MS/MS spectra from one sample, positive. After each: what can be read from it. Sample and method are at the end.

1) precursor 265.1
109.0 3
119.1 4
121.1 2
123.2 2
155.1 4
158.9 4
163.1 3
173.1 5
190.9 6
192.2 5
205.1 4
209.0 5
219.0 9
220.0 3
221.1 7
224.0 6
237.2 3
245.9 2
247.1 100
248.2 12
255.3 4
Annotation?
Tentative composition C15H21O4+. Estimated probability 0.59.
Structure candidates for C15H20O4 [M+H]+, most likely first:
0.14 Gamma-CEHC, Cc1c(O)cc2c(c1C)OC(C)(CCC(=O)O)CC2
0.86 not listed

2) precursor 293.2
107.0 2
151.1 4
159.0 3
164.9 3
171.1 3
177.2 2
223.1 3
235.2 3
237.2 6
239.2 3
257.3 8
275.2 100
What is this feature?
Tentative composition C18H29O3+. Estimated probability 0.64.

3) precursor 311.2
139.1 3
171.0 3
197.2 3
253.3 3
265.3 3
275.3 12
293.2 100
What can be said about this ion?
Tentative composition C18H31O4+. Estimated probability 0.56.

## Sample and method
MS platform: LTQ-FT
